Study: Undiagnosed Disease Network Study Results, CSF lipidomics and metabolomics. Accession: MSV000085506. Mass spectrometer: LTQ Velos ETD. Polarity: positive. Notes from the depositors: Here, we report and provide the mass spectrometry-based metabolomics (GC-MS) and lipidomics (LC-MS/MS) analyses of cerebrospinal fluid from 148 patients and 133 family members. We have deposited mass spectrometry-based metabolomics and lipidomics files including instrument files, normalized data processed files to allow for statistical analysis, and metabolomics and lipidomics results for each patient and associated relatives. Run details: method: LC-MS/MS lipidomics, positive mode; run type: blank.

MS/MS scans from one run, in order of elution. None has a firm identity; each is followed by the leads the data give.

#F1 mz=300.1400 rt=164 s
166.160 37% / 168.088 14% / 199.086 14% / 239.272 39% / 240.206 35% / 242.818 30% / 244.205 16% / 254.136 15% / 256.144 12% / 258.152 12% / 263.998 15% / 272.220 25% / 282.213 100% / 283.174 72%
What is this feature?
Losses from the precursor: CH2O2 to 254.136. By mass alone: 166.160 C11H20N+.

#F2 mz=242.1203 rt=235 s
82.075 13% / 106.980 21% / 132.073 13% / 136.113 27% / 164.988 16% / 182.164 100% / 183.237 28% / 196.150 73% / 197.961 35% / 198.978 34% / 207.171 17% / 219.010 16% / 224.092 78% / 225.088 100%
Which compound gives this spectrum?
By mass alone: 136.113 C9H14N+.

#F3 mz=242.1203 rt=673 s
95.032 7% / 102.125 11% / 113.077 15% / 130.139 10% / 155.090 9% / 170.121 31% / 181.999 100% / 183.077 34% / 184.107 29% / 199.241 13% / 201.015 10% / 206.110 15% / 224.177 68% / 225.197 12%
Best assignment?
Losses from the precursor: C5H7NO3 to 113.077.

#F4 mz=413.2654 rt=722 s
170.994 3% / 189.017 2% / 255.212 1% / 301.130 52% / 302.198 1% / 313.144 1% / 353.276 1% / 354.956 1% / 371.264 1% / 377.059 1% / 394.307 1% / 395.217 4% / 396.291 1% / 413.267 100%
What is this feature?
Ion formula probably C24H38NaO4+. This ion alone may not settle the call.

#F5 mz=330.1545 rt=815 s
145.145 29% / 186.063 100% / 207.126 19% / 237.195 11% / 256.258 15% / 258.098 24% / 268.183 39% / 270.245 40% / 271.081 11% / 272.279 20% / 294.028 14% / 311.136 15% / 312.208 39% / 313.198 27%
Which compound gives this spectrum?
Losses from the precursor: C3H9N to 271.081. By mass alone: 145.145 C6H17N4+.

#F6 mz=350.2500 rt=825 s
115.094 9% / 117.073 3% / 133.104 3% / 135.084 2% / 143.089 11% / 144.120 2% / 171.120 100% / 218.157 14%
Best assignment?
Tentative formulas, best first: C21H36NOS+ (score 0.66, explains 83%). Top candidate: [M+H]+ of C21H35NOS. If C21H36NOS+: main product ions: 218.157 C11H24NOS+, 171.120 C10H19S+, 143.089 C8H15S+.

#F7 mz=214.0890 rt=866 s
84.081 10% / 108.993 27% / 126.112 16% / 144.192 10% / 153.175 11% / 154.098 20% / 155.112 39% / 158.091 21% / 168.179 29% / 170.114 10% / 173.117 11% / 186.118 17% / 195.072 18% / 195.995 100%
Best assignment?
By mass alone: 84.081 C5H10N+.

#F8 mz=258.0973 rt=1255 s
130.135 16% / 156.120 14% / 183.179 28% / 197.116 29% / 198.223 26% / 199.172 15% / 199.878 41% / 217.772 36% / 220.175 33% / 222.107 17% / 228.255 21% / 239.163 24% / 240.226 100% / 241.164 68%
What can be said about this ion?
No annotation.

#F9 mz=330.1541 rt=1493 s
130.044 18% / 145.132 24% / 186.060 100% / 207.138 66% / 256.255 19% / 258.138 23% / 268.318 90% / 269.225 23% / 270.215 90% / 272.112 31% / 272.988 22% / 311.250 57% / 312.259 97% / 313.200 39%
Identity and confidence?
Unassigned.

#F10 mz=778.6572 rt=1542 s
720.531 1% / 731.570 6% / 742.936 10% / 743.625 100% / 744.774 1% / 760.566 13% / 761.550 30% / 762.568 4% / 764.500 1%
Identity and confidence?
A weak lead: HexCer 41:2;O2, C47H89NO8, [M+H-H2O]+. (p = 0.53).
Annotated peaks: 743.625 C47H83O6+ (H2O + NH3 lost)

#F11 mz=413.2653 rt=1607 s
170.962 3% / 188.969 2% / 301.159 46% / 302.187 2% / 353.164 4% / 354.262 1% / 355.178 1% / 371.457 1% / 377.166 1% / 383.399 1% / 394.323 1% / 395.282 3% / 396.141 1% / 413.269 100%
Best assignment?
Ion formula probably C24H38NaO4+. This ion alone may not settle the call.

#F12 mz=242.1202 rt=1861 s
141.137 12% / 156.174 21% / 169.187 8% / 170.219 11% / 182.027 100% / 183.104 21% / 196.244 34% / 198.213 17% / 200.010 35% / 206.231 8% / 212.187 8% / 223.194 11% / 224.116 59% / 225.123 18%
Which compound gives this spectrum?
Unassigned.

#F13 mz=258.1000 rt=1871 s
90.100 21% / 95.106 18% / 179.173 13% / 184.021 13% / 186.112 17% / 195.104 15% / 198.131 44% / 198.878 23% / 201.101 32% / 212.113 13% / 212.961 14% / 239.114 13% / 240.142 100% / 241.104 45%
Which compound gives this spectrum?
No confident match or formula.

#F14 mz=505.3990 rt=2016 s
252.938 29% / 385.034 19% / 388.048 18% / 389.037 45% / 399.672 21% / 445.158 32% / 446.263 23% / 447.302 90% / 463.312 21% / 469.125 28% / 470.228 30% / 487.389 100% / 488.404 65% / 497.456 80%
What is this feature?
Ion formula probably C30H53N2O4+.
